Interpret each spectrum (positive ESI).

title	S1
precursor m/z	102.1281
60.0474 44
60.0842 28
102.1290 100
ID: Tentative composition C6H16N+. Observed at 51 s.

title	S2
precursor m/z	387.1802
105.0696 80 C8H9+
119.0504 5
121.0651 8 C8H9O+
207.0138 4
207.0503 3
222.9908 3
275.0576 4
304.9577 5
324.2080 7
387.1804 100 C22H27O6+ precursor
ID: Likely formula C22H26O6 ([M+H]+, ion C22H27O6+). A better scan would help confirm this. Observed at 26 s.
Possible structures for C22H26O6 [M+H]+ (probability): Cc1ccc(C2OC3COC(c4ccc(C)cc4)OC3C(C(O)CO)O2)cc1 0.46; Cc1ccc(C2OCC(C3OC(c4ccc(C)cc4)OC3C(O)CO)O2)cc1 0.05; Cc1ccc(C2OCC(C(O)C(O)C3COC(c4ccc(C)cc4)O3)O2)cc1 0.03; something else 0.46

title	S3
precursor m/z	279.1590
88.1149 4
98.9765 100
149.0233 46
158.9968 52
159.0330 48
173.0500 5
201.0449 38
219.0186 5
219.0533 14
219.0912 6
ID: Likely calcium adduct ion: CaC10H27N2O4+. Observed at 166 s.

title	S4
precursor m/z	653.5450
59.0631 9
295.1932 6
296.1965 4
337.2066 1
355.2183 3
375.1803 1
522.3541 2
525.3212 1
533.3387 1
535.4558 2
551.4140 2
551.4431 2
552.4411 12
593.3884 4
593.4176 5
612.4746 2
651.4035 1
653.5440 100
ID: Ion formula C38H73N2O6+; adduct and structure open. Another ion of the same compound would help confirm this. Observed at 127 s.

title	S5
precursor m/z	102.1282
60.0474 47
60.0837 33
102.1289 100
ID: Tentative composition C6H16N+. Observed at 159 s.

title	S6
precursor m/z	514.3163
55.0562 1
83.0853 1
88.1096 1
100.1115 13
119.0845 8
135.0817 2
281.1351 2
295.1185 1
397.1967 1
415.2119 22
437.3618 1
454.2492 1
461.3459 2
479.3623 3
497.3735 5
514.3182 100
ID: Fragments with one fitting formula: 100.1115 C6H14N+, 83.0853 C6H11+. No confident formula. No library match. Observed at 48 s.

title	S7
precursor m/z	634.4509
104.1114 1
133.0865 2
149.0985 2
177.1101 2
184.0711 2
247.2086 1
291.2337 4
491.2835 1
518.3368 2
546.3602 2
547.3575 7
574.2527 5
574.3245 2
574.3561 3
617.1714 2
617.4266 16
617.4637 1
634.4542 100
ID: Ion formula C33H64NO10+; adduct and structure open. A better scan would help confirm this. Observed at 86 s.

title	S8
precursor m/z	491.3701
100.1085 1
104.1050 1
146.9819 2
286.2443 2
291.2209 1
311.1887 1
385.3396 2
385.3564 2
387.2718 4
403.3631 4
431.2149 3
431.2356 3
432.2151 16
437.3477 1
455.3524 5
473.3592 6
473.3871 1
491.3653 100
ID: Neutral losses: H2O to 473.3592, 2 H2O to 455.3524. No confident formula. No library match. Observed at 60 s.

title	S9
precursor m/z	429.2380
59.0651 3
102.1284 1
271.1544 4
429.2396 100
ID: Tentative composition C24H38KO4+. Another ion of the same compound would help confirm this. Observed at 175 s.

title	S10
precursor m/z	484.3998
184.0726 6
263.2350 6
291.2343 9
319.2593 5
333.2813 5
337.2405 4
355.2488 5 C20H35O5+
385.3417 7
389.3442 16 C26H45O2+ loss of C2H9NO3
395.3362 8
403.3546 35
407.3543 5 C26H47O3+ loss of C2H7NO2
413.3392 37
421.3629 24
431.3530 76 C28H47O3+ loss of 2 H2O + NH3
449.3618 65 C28H49O4+ loss of H2O + NH3
467.3721 100 C28H51O5+ loss of NH3
484.3958 36 C28H54NO5+ precursor
ID: Tentative composition C28H54NO5+. Observed at 68 s.

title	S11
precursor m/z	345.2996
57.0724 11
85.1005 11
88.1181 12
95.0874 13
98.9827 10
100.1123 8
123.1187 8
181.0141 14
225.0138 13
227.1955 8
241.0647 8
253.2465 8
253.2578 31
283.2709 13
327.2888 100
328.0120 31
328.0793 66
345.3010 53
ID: Ion formula C20H41O4+; adduct and structure open. A better scan would help confirm this. Observed at 182 s.

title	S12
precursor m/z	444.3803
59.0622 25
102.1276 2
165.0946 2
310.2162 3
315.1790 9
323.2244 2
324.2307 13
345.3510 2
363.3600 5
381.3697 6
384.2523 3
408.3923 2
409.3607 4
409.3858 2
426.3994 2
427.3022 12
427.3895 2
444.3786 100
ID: Fragments with one fitting formula: 102.1276 C6H16N+. No confident formula. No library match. Observed at 177 s.

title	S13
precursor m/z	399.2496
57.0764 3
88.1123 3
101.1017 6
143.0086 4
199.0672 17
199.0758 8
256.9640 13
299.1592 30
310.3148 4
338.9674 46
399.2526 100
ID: Tentative composition C18H40O7P+. Observed at 172 s.

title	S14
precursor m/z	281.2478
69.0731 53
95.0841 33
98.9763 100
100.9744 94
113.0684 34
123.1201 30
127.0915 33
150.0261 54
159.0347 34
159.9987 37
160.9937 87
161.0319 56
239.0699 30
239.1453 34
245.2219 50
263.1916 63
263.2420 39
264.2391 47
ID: Tentative composition C18H33O2+. A better scan would help confirm this. Observed at 48 s.

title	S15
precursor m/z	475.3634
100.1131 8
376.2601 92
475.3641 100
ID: Fragments with one fitting formula: 100.1131 C6H14N+. Tentative formulas, best first: C27H47N4O3+ (84% of fragment height). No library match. Observed at 39 s.

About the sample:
Sample: run type: pooled QC
Dataset: Metabolomics Workbench ST000672 - GNPS - Diabetic Microvascular Plasma/Tissue Comparison (part II)
